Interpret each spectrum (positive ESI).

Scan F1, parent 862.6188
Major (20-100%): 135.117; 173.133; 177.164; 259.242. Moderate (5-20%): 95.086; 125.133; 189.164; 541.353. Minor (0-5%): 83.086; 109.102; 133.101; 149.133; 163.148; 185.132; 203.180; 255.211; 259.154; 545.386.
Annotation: Small ions: 173.133 C13H17+, 135.117 C10H15+, 125.133 C9H17+, 95.086 C7H11+. Formula: undetermined. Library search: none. It comes off at 11.6 min.

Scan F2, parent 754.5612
Major (20-100%): 135.117 [C10H15+]; 177.164 [C13H21+]; 189.164 [C14H21+]; 191.143 [C13H19O+]; 259.242 [C19H31+]; 331.263; 451.305. Moderate (5-20%): 81.070 [C6H9+]; 83.086 [C6H11+]; 87.045 [C4H7O2+]; 95.086 [C7H11+]; 97.102 [C7H13+]; 109.101 [C8H13+]; 123.117 [C9H15+]; 125.133 [C9H17+]; 163.148 [C12H19+]; 255.212 [C19H27+]; 257.226; 269.228 [C20H29+]; 273.221 [C19H29O+]; 345.243 [C22H33O3+]; 737.541.
Annotation: Tentative composition C46H76NO7+. (p = 0.59). It comes off at 12.4 min.

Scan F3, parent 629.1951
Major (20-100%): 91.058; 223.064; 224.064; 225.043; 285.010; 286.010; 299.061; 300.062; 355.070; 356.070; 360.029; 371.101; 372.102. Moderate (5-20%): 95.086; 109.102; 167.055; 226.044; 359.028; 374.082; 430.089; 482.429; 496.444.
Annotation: Small ions: 109.102 C8H13+, 95.086 C7H11+. Formula: undetermined. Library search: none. It comes off at 11.5 min.

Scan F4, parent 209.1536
Major (20-100%): 81.070 [C6H9+ (loss of C7H12O2)]; 93.070 [C7H9+ (loss of C6H12O2)]; 95.086 [C7H11+ (loss of C6H10O2)]; 107.086 [C8H11+ (loss of C5H10O2)]; 111.056; 114.092; 122.071; 131.086 [C10H11+ (loss of C3H10O2)]; 138.103; 149.096 [C10H13O+ (loss of C3H8O)]; 149.133 [C11H17+ (loss of C2H4O2)]; 163.098; 164.082; 173.132 [C13H17+ (loss of 2 H2O)]; 191.143 [C13H19O+ (loss of H2O)]; 209.154 [precursor]. Moderate (5-20%): 97.065 [C6H9O+ (loss of C7H12O)]; 109.101 [C8H13+ (loss of C5H8O2)]; 121.101 [C9H13+ (loss of C4H8O2)]; 123.080 [C8H11O+ (loss of C5H10O)]; 166.123; 181.109.
Annotation: Ion formula C13H21O2+; adduct and structure open. (p = 0.99). It comes off at 11.4 min.

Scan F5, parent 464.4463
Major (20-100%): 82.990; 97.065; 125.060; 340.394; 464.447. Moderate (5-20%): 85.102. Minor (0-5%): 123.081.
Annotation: Small ions: 125.060 C7H9O2+, 97.065 C6H9O+, 85.102 C6H13+. Formula: undetermined. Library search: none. It comes off at 12.2 min.

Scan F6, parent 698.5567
Major (20-100%): 81.070 [C6H9+]; 85.065 [C5H9O+]; 95.086 [C7H11+]; 97.102 [C7H13+]; 99.045 [C5H7O2+]; 109.101 [C8H13+]; 113.060 [C6H9O2+]; 299.149 [C15H23O6+]; 313.165; 523.435; 551.467; 565.482. Moderate (5-20%): 83.086 [C6H11+]; 85.102 [C6H13+]; 95.049 [C6H7O+]; 111.117 [C8H15+]; 119.086 [C9H11+]; 123.080 [C8H11O+]; 123.117 [C9H15+]; 495.442 [C31H59O4+]; 535.473 [C34H63O4+ (loss of C6H13NO4)]; 537.449.
Annotation: Tentative composition C40H76NO8+. (p = 0.77). It comes off at 12.1 min.

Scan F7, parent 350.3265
Major (20-100%): 89.060; 151.097 [C6H15O4+ (loss of C13H29N)]. Moderate (5-20%): 85.102 [C6H13+]; 97.065 [C6H9O+]; 133.086. Minor (0-5%): 107.071 [C4H11O3+]; 333.299.
Annotation: Tentatively 2-[2-(2-tridecoxyethoxy)ethoxy]ethanol, CCCCCCCCCCCCCOCCOCCOCCO or a related isomer (C19H40O4, [M+NH4]+). Class: Organooxygen compounds. (p = 0.55). It comes off at 11.1 min.
Candidates for C19H40O4 [M+NH4]+, with the chance of each: 2-[2-(2-tridecoxyethoxy)ethoxy]ethanol, CCCCCCCCCCCCCOCCOCCOCCO, p=0.55 | none of these, p=0.45

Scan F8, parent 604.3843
Major (20-100%): 87.045 [C4H7O2+]; 177.127 [C12H17O+ (piece *Cc1cc(C)c(O)c(C(C)(C)C)c1)]; 207.102 [C12H15O3+]; 263.164 [C16H23O3+ (piece *CCOC(=O)CCc1cc(C)c(O)c(C(C)(C)C)c1)]; 283.206. Moderate (5-20%): 121.065 [C8H9O+]; 163.075 [C10H11O2+]; 187.112 [C13H15O+]; 219.138 [C14H19O2+ (piece *C(=O)CCc1cc(C)c(O)c(C(C)(C)C)c1)]; 259.242 [C19H31+].
Annotation: Likely Cc1cc(CCC(=O)OCCOCCOCCOC(=O)CCc2cc(C)c(O)c(C(C)(C)C)c2)cc(C(C)(C)C)c1O (C34H50O8, [M+NH4]+). Class: Benzene and substituted derivatives. (p = 0.83). It comes off at 11.7 min.
Candidates for C34H50O8 [M+NH4]+, with the chance of each: Cc1cc(CCC(=O)OCCOCCOCCOC(=O)CCc2cc(C)c(O)c(C(C)(C)C)c2)cc(C(C)(C)C)c1O, p=0.83 | none of these, p=0.17

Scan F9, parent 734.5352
Major (20-100%): 173.133 [C13H17+]; 257.226 [C19H29+]; 327.232. Moderate (5-20%): 123.117 [C9H15+]; 133.101 [C10H13+]; 147.117 [C11H15+]; 161.132 [C12H17+]; 175.148 [C13H19+]; 201.164 [C15H21+]; 255.211 [C19H27+]; 259.242 [C19H31+]; 329.248 [C22H33O2+]. Minor (0-5%): 97.102; 109.102 [C8H13+]; 131.086; 135.117 [C10H15+]; 177.164 [C13H21+]; 185.133 [C14H17+]; 187.148; 331.263.
Annotation: Ion C46H72NO6+, likely [M+NH4]+ of C46H68O6; structure open. Class: Prenol lipids. (p = 0.89). It comes off at 12.3 min.

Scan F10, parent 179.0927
Major (20-100%): 95.061 [C5H7N2+ (loss of C3H4N2O)]; 137.082 [C6H9N4+ (loss of C2H2O)]; 138.103; 179.093 [precursor]. Moderate (5-20%): 96.056 [C4H6N3+ (loss of C4H5NO)]; 97.076 [C5H9N2+ (loss of C3H2N2O)]; 110.072 [C5H8N3+ (loss of C3H3NO)]; 111.092 [C6H11N2+ (loss of C2N2O)]; 120.056 [C6H6N3+ (loss of C2H5NO)]; 121.076 [C7H9N2+ (loss of CH2N2O)]; 136.087 [C7H10N3+ (loss of HNCO)]; 138.066 [C6H8N3O+ (loss of C2H3N)]; 162.103. Minor (0-5%): 83.061 [C4H7N2+ (loss of C4H4N2O)]; 97.040 [C4H5N2O+ (loss of C4H6N2)]; 109.076 [C6H9N2+ (loss of C2H2N2O)]; 122.072 [C6H8N3+ (loss of C2H3NO)]; 124.087 [C6H10N3+ (loss of C2HNO)]; 139.111; 152.118; 155.975; 161.082 [C8H9N4+ (loss of H2O)].
Annotation: Ion C8H11N4O+, likely [M+H]+ of C8H10N4O; structure open. (p = 0.81). It comes off at 12.2 min.

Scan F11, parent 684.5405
Major (20-100%): 81.070 [C6H9+]; 85.065 [C5H9O+]; 95.086 [C7H11+]; 99.045 [C5H7O2+]; 109.102 [C8H13+]; 113.060 [C6H9O2+]; 285.133 [C14H21O6+]; 299.149; 537.451; 551.467. Moderate (5-20%): 83.086 [C6H11+]; 85.102 [C6H13+]; 95.050 [C6H7O+]; 97.102 [C7H13+]; 111.045 [C6H7O2+]; 111.117 [C8H15+]; 123.117 [C9H15+]; 137.133 [C10H17+]; 185.081 [C9H13O4+]; 359.027; 521.454; 523.436 [C32H59O5+ (loss of C7H15NO3)].
Annotation: Ion C39H74NO8+, likely [M+NH4]+ of C39H70O8; structure open. Class: Glycerolipids. (p = 0.92). It comes off at 11.5 min.

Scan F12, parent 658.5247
Major (20-100%): 95.086 [C7H11+]; 111.044 [C6H7O2+]; 185.081 [C9H13O4+]; 413.290; 495.441. Moderate (5-20%): 81.070 [C6H9+]; 83.050 [C5H7O+]; 83.086 [C6H11+]; 85.102 [C6H13+]; 97.102 [C7H13+]; 101.060 [C5H9O2+]; 109.102 [C8H13+]; 123.117 [C9H15+]; 129.055 [C6H9O3+]; 211.206 [C14H27O+]; 285.243 [C17H33O3+]; 313.272; 385.259 [C21H37O6+]; 441.321. Minor (0-5%): 111.117 [C8H15+]; 147.065 [C6H11O4+]; 183.174.
Annotation: Ion formula C37H72NO8+; adduct and structure open. Class: Glycerolipids. (p = 0.91). It comes off at 11.3 min.

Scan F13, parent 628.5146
Major (20-100%): 81.071 [C6H9+]; 95.086 [C7H11+]; 99.045 [C5H7O2+]; 109.102 [C8H13+]; 369.264 [C21H37O5+]; 383.279 [C22H39O5+]; 397.295; 411.310; 495.441 [C31H59O4+ (loss of C5H11NO3)]. Moderate (5-20%): 83.086 [C6H11+]; 85.102 [C6H13+]; 97.102 [C7H13+]; 123.117 [C9H15+]; 211.205; 313.273; 355.247; 481.427 [C30H57O4+ (loss of C6H13NO3)]; 593.513. Minor (0-5%): 111.117 [C8H15+]; 137.133 [C10H17+]; 183.174; 355.070.
Annotation: Tentative composition C36H70NO7+. It comes off at 12.0 min.

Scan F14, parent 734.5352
Major (20-100%): 173.133 [C13H17+]; 175.148 [C13H19+]; 187.148 [C14H19+]; 257.226 [C19H29+]; 327.232; 329.247. Moderate (5-20%): 109.102 [C8H13+]; 123.117 [C9H15+]; 133.101 [C10H13+]; 147.117 [C11H15+]; 161.132 [C12H17+]; 185.132 [C14H17+]; 255.211. Minor (0-5%): 81.070; 87.045; 95.086 [C7H11+]; 105.070; 119.086; 131.086 [C10H11+]; 135.117 [C10H15+]; 201.164; 267.211.
Annotation: Ion C46H72NO6+, likely [M+NH4]+ of C46H68O6; structure open. Class: Prenol lipids. (p = 0.89). It comes off at 11.7 min.

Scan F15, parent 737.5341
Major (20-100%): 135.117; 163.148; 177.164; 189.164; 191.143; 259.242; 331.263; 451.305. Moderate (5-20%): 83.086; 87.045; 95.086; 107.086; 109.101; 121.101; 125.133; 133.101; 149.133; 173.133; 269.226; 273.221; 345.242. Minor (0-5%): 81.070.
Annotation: Small ions: 173.133 C13H17+, 163.148 C12H19+, 149.133 C11H17+, 135.117 C10H15+, 133.101 C10H13+, 125.133 C9H17+, 121.101 C9H13+, 109.101 C8H13+, 107.086 C8H11+, 95.086 C7H11+, 87.045 C4H7O2+, 83.086 C6H11+. Formula: undetermined. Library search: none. It comes off at 11.9 min.

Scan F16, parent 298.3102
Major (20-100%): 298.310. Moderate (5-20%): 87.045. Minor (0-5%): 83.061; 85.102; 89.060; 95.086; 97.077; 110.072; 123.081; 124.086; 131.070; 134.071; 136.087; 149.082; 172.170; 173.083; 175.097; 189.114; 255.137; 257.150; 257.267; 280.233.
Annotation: Tentative composition C19H40NO+. It comes off at 11.4 min.

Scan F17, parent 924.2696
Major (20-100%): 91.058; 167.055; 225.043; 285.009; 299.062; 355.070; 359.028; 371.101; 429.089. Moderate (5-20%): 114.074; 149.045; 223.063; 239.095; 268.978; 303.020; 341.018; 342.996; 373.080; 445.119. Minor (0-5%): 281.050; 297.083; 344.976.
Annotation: Reads as siloxane background ion. (p = 0.95). It comes off at 11.6 min.

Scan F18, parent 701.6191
Major (20-100%): 105.070 [C8H9+]; 117.070 [C9H9+]; 131.086 [C10H11+]; 384.326; 401.353 [C26H45N2O+]; 665.598 [C44H77N2O2+ (loss of 2 H2O)]. Moderate (5-20%): 81.070 [C6H9+]; 95.086 [C7H11+]; 109.102 [C8H13+]; 145.101 [C11H13+]; 187.148 [C14H19+]; 355.300 [C25H39O+]; 367.300 [C26H39O+]. Minor (0-5%): 83.086; 97.102; 122.097 [C8H12N+]; 143.086; 157.101; 159.117 [C12H15+]; 171.117; 173.133 [C13H17+]; 201.164 [C15H21+].
Annotation: Tentative composition C44H81N2O4+. Class: Fatty Acyls. (p = 0.67). It comes off at 12.2 min.

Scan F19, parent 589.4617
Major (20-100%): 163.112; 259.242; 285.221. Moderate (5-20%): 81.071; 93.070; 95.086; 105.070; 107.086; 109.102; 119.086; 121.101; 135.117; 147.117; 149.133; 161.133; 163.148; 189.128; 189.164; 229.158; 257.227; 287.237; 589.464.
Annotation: Tentative composition C40H61O3+. It comes off at 12.2 min.

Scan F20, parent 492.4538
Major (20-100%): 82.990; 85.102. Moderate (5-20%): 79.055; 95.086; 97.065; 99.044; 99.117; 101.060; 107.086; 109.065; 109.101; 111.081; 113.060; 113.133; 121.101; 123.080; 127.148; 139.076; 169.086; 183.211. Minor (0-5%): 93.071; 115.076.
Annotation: Small ions: 127.148 C9H19+, 123.080 C8H11O+, 121.101 C9H13+, 113.133 C8H17+, 113.060 C6H9O2+, 111.081 C7H11O+, 109.101 C8H13+, 109.065 C7H9O+, 107.086 C8H11+, 101.060 C5H9O2+, 99.117 C7H15+, 99.044 C5H7O2+, 97.065 C6H9O+, 95.086 C7H11+, 85.102 C6H13+, 79.055 C6H7+. Formula: undetermined. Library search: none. It comes off at 11.2 min.

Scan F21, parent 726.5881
Major (20-100%): 95.086 [C7H11+]; 109.102 [C8H13+]; 369.227 [C20H33O6+]; 537.451; 551.466. Moderate (5-20%): 81.071 [C6H9+]; 83.086 [C6H11+]; 85.102 [C6H13+]; 97.102 [C7H13+]; 111.117 [C8H15+]; 123.081 [C8H11O+]; 123.117 [C9H15+]; 141.091 [C8H13O2+]; 155.107 [C9H15O2+]; 159.102 [C8H15O3+]; 173.118 [C9H17O3+]; 411.311 [C24H43O5+]; 593.517 [C37H69O5+ (loss of C5H11NO3)]. Minor (0-5%): 97.065; 119.086; 137.096 [C9H13O+]; 481.350.
Annotation: Ion C42H80NO8+, likely [M+NH4]+ of C42H76O8; structure open. (p = 0.74). It comes off at 12.3 min.

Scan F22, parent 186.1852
Major (20-100%): 116.107 [C6H14NO+ (loss of C5H10)]; 186.185 [precursor]. Moderate (5-20%): 110.072; 121.966. Minor (0-5%): 81.070 [C6H9+ (loss of C5H15NO)]; 85.066 [C5H9O+ (loss of C6H15N)]; 123.117 [C9H15+ (loss of C2H9NO)]; 133.101; 140.082; 140.118; 144.982; 145.051; 145.063; 146.059; 159.067; 162.993.
Annotation: Tentative composition C11H24NO+. This spectrum alone may not be enough to confirm it. (p = 0.84). It comes off at 11.5 min.
Candidates for C11H23NO [M+H]+, with the chance of each: 4-methyl-N-(2-methylbutyl)pentanamide, CCC(C)CNC(=O)CCC(C)C, p=0.13 | CCC(C)CNC(=O)C(C)C(C)C (in silico), p=0.05 | none of these, p=0.82

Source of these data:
Acquired on: Q Exactive
Method: Q Exactive, positive mode, top5 DDA
Run type: blank
Project: Pseudonitzschia Cell Extracts 191228
MassIVE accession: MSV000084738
